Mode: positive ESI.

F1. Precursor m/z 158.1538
57.0707:5[C4H9+] 58.0661:2[C3H8N+] 70.0659:1[C4H8N+ (loss of C5H12O)] 71.0498:1 98.0603:1 98.0969:2[C6H12N+ (loss of C3H8O)] 99.0447:1 102.0918:27[C5H12NO+ (loss of C4H8)] 114.0911:1[C6H12NO+ (loss of C3H8)] 116.0710:1 140.1069:1 158.1540:100[precursor]
Best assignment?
Ion C9H20NO+, likely [M+H]+ of C9H19NO; structure open. It comes off at 23.7 min.

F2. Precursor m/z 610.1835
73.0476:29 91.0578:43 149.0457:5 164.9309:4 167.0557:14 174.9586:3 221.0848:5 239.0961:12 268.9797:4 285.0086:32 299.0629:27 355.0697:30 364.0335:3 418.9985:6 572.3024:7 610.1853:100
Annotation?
Likely siloxane background ion. It comes off at 23.7 min.

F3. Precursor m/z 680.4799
257.0856:5 383.1414:6[C22H24O4P+] 439.2037:34[C26H32O4P+] 495.2681:96[C30H40O4P+] 551.3259:10 567.8188:5 663.4536:100
What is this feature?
Ion formula probably C42H67NO4P+. It comes off at 23.7 min.

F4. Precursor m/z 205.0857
57.0709:7[C4H9+] 72.0163:29 87.0447:75[C4H7O2+] 95.1312:4 103.1026:5 149.0234:100[C8H5O3+ (loss of C4H8)] 157.1662:5
Which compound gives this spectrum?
[M+H-H2O]+ of C12H14O4; probably Monobutyl phthalate, CCCCOC(=O)c1ccccc1C(=O)O or a near isomer. It comes off at 23.7 min.
Structure candidates for C12H14O4 [M+H-H2O]+, most likely first: Monobutyl phthalate, CCCCOC(=O)c1ccccc1C(=O)O: 40% | something else: 60%

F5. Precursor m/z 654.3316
57.0708:7[C4H9+] 83.0501:3 147.1176:4 239.0462:2 337.0218:19 393.0860:22 469.1197:3 525.1804:32[C25H35O8P2+] 581.2447:30[C29H43O8P2+ (loss of C4H11N)] 637.2017:4 637.3062:100[C33H51O8P2+ (loss of NH3)] 640.8168:2 654.3331:4[precursor]
Identity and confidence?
Tentatively CC(C)(C)c1ccc(OP2(=O)OCC3(CO2)COP(=O)(Oc2ccc(C(C)(C)C)cc2C(C)(C)C)OC3)c(C(C)(C)C)c1 (C33H50O8P2, [M+NH4]+). Class: Organic phosphoric acids and derivatives. It comes off at 23.8 min.
Structure candidates for C33H50O8P2 [M+NH4]+, most likely first: CC(C)(C)c1ccc(OP2(=O)OCC3(CO2)COP(=O)(Oc2ccc(C(C)(C)C)cc2C(C)(C)C)OC3)c(C(C)(C)C)c1: 65% | something else: 35%

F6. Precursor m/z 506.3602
57.0705:2 67.0550:2 82.0656:3 83.0860:2 93.0704:3 95.0860:3 121.1015:2 144.1381:2 168.1385:6[C10H18NO+] 264.2686:100[C18H34N+] 390.3731:10 408.3837:24[C26H50NO2+ (loss of H3PO4)] 488.3499:76 506.3615:6[precursor]
Which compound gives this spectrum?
Probably CerP 26:1;O2, C26H52NO6P, as [M+H]+. It comes off at 23.8 min.

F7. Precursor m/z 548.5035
57.0709:8[C4H9+] 71.0863:5[C5H11+] 85.1018:4 107.0495:100[C7H7O+] 121.0649:3 149.0598:48[C9H9O2+] 163.1117:13[C11H15O+] 167.0701:6[C9H11O3+] 205.1223:3 219.1738:4 419.3518:27 475.4146:83[C31H55O3+ (loss of C4H11N)] 531.4774:5[C35H63O3+ (loss of NH3)] 548.5034:12[precursor]
Identity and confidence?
[M+NH4]+ of C35H62O3; probably Irganox 1076, CCCCCCCCCCCCCCCCCCOC(=O)CCc1cc(C(C)(C)C)c(O)c(C(C)(C)C)c1 or a near isomer. Class: Fatty Acyls. It comes off at 23.9 min.
Structure candidates for C35H62O3 [M+NH4]+, most likely first: Irganox 1076, CCCCCCCCCCCCCCCCCCOC(=O)CCc1cc(C(C)(C)C)c(O)c(C(C)(C)C)c1: 75% | octadecyl 3-(2,3-ditert-butyl-4-hydroxyphenyl)propanoate, CCCCCCCCCCCCCCCCCCOC(=O)CCc1ccc(O)c(C(C)(C)C)c1C(C)(C)C: 3% | something else: 22%

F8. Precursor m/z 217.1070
80.9487:11 83.0498:5[C5H7O+] 85.0660:3 89.0603:14[C4H9O2+] 101.0604:13[C5H9O2+] 111.0444:52[C6H7O2+] 129.0549:19[C6H9O3+ (loss of C4H8O2)] 155.0702:86[C8H11O3+ (loss of C2H6O2)] 173.0809:100[C8H13O4+ (loss of C2H4O)] 195.8286:2 199.0971:11[C10H15O4+ (loss of H2O)] 217.1070:91[precursor]
Identity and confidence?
Tentatively Lactone G (AA-DEG), O=C1CCCCC(=O)OCCOCCO1 (C10H16O5, [M+H]+). It comes off at 23.9 min.
Structure candidates for C10H16O5 [M+H]+, most likely first: Lactone G (AA-DEG), O=C1CCCCC(=O)OCCOCCO1: 61% | something else: 39%

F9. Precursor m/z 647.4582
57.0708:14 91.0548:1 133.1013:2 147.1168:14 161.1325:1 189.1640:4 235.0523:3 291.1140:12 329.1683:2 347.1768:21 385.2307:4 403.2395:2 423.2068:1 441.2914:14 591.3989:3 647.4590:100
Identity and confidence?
Composition C42H64O3P+; not identified further. It comes off at 23.9 min.

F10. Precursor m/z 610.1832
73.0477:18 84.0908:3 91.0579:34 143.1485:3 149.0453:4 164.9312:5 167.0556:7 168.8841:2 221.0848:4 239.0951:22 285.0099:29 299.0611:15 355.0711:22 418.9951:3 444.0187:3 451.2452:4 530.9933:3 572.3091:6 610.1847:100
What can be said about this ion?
Likely siloxane background ion. It comes off at 23.9 min.

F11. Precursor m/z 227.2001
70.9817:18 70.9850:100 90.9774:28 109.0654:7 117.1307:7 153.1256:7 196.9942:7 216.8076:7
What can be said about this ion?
Ion formula probably C14H27O2+. Some main peaks are unassigned, so the spectrum may be mixed. It comes off at 23.9 min.

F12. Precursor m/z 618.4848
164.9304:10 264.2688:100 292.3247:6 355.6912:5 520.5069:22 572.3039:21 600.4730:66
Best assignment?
Composition C34H69NO6P+; not identified further. This scan alone may not settle the call. It comes off at 23.9 min.

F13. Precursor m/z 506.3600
57.0705:2 79.0551:3 82.0656:2 93.0705:3 95.0859:2 144.1383:2 168.1382:5[C10H18NO+] 264.2686:100[C18H34N+] 390.3729:7 408.3835:23 488.3500:71[C26H51NO5P+ (loss of H2O)] 506.3594:5[precursor]
Best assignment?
Probably CerP 26:1;O2, C26H52NO6P, as [M+H]+. It comes off at 23.9 min.

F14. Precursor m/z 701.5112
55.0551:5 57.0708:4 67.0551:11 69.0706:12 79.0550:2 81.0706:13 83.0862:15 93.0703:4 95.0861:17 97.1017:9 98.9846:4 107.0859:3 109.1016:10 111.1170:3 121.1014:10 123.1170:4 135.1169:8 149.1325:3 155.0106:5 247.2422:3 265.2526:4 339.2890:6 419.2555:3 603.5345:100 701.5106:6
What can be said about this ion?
Composition C39H74O8P+; not identified further. It comes off at 24.0 min.

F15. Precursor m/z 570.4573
79.9561:4 89.0603:69[C4H9O2+] 133.0865:32[C6H13O3+] 162.8352:4 351.3592:5 352.7137:5 371.2268:22 441.8801:5 570.4565:100[precursor]
Annotation?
Ion C29H64NO9+, likely [M+NH4]+ of C29H60O9; structure open. This scan alone may not settle the call. It comes off at 24.0 min.
Structure candidates for C29H60O9 [M+NH4]+, most likely first: CCCCCCCCCCCC(C)OCCOCCOCCOCCOCCOCCOCCOCCO: 19% | CCCCCCCCCCCCCOCCOCCOCCOCCOCCOCCOCCOCCO: 5% | something else: 76%

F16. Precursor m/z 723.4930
55.0551:4[C4H7+] 57.0708:3[C4H9+] 67.0551:5[C5H7+] 69.0707:9[C5H9+] 71.0863:2[C5H11+] 79.0551:2[C6H7+] 81.0705:8[C6H9+] 83.0862:8[C6H11+] 93.0704:3[C7H9+] 95.0860:12[C7H11+] 97.1016:6[C7H13+] 107.0856:3[C8H11+] 109.1016:6[C8H13+] 111.1171:3[C8H15+] 120.9664:19 121.1013:8[C9H13+] 123.1175:2[C9H15+] 135.1169:6[C10H15+] 149.1332:2[C11H17+] 153.1276:1 163.1488:1 184.0732:3 247.2439:1[C18H31+] 265.2537:2[C18H33O+] 339.2907:1[C21H39O3+] 603.5364:2[C37H72NaO4+] 625.5148:3 723.4940:100[precursor]
What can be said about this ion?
Ion formula probably C39H73NaO8P+. Class: Glycerophospholipids. It comes off at 24.0 min.

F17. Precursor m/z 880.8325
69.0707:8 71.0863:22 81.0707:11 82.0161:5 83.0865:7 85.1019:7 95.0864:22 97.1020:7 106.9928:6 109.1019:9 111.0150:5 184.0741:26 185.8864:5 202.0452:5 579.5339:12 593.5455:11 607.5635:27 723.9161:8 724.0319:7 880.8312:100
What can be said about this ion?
By mass alone: 109.1019 C8H13+, 97.1020 C7H13+, 95.0864 C7H11+, 85.1019 C6H13+, 83.0865 C6H11+, 81.0707 C6H9+, 71.0863 C5H11+, 69.0707 C5H9+. Formula: undetermined. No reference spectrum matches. It comes off at 24.0 min.

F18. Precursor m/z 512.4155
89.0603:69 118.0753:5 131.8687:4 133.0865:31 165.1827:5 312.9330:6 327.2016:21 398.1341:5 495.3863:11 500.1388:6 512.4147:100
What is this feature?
By mass alone: 133.0865 C6H13O3+, 89.0603 C4H9O2+. Often a marker: 133.0865 (polyethylene glycol unit), 89.0603 (polyethylene glycol unit); isomers are possible. Formula: undetermined. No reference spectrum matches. It comes off at 24.0 min.

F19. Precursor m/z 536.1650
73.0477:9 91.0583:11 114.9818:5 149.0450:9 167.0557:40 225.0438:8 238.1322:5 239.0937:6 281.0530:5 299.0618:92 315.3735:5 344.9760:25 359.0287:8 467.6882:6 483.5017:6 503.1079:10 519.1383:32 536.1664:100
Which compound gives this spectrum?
Likely siloxane background ion. It comes off at 24.0 min.

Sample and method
Instrument: Q Exactive
Preparation in this study: Mouse whole brain chloroform lipid extract diluted 3x; reverse phase LC, Q Exactive, positive electrospray, MS/MS with inclusion list at several collision energies.
Sample: material: lipid standard mix; run type: standard; method: reverse phase LC, Q Exactive, positive mode
Title: MetaboLights MTBLS378 - GNPS FDR-controlled metabolite annotation for high-resolution imaging mass spectrometry imaging MS (LC-MS assay)
Keywords: GNPS Metabolomics MetaboLights
MassIVE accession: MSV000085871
